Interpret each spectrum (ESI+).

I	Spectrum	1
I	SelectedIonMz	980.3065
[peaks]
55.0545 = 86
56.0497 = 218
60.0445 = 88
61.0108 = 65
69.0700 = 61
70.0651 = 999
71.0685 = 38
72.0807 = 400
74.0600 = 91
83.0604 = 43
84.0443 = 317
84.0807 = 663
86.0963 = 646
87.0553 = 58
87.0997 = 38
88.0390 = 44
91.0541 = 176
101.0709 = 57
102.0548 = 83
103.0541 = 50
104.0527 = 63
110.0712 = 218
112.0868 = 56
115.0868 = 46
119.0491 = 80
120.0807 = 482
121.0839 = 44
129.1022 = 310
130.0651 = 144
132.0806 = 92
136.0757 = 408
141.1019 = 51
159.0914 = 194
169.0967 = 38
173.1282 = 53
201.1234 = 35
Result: Fragments with one fitting formula: 159.0914 C10H11N2+, 136.0757 C8H10NO+, 132.0806 C9H10N+, 130.0651 C9H8N+, 129.1022 C6H13N2O+, 120.0807 C8H10N+, 112.0868 C5H10N3+, 110.0712 C5H8N3+, 103.0541 C8H7+, 102.0548 C4H8NO2+, 101.0709 C4H9N2O+, 91.0541 C7H7+, 87.0553 C3H7N2O+, 86.0963 C5H12N+, 84.0807 C5H10N+, 84.0443 C4H6NO+, 74.0600 C3H8NO+, 72.0807 C4H10N+, 70.0651 C4H8N+, 69.0700 C5H9+, 60.0445 C2H6NO+, 56.0497 C3H6N+, 55.0545 C4H7+. Commonly read as 159.0914 (tryptophan immonium), 136.0757 (tyrosine immonium), 120.0807 (phenylalanine immonium), though other structures fit. No confident formula. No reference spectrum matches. Observed at 5.0 min.

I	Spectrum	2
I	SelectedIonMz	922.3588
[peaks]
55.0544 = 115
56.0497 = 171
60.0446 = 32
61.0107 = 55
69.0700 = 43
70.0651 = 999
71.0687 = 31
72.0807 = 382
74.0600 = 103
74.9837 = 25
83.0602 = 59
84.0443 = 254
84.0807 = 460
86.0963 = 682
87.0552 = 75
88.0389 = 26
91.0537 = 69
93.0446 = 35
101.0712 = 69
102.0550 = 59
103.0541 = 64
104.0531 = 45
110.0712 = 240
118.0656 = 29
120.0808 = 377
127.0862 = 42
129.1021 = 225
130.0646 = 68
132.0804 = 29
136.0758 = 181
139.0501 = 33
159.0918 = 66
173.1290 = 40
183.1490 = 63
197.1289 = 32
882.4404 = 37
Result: Fragments with one fitting formula: 159.0918 C10H11N2+, 136.0758 C8H10NO+, 130.0646 C9H8N+, 129.1021 C6H13N2O+, 120.0808 C8H10N+, 110.0712 C5H8N3+, 103.0541 C8H7+, 102.0550 C4H8NO2+, 101.0712 C4H9N2O+, 91.0537 C7H7+, 87.0552 C3H7N2O+, 86.0963 C5H12N+, 84.0807 C5H10N+, 84.0443 C4H6NO+, 83.0602 C4H7N2+, 74.0600 C3H8NO+, 72.0807 C4H10N+, 70.0651 C4H8N+, 56.0497 C3H6N+, 55.0544 C4H7+. Commonly read as 136.0758 (tyrosine immonium), 120.0808 (phenylalanine immonium), 110.0712 (histidine immonium), though other structures fit. No confident formula. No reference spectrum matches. Observed at 5.0 min.

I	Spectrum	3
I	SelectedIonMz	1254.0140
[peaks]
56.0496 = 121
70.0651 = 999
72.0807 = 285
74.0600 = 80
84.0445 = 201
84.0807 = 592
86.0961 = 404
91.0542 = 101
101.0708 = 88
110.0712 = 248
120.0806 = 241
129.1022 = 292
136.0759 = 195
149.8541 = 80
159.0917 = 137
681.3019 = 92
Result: Fragments with one fitting formula: 159.0917 C10H11N2+, 136.0759 C8H10NO+, 129.1022 C6H13N2O+, 120.0806 C8H10N+, 110.0712 C5H8N3+, 101.0708 C4H9N2O+, 91.0542 C7H7+, 86.0961 C5H12N+, 84.0807 C5H10N+, 84.0445 C4H6NO+, 74.0600 C3H8NO+, 72.0807 C4H10N+, 70.0651 C4H8N+, 56.0496 C3H6N+. Commonly read as 136.0759 (tyrosine immonium), 120.0806 (phenylalanine immonium), 110.0712 (histidine immonium), though other structures fit. No confident formula. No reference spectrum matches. Observed at 5.0 min.

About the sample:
Source: Mus musculus
Instrument: Q Exactive
Study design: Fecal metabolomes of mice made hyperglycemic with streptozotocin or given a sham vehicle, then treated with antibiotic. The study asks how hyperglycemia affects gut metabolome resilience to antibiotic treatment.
Strain: C57BL/6J
Material: feces
Method: Q Exactive
Dataset: Hyperglycemic Gut Antibiotic Resilience
MassIVE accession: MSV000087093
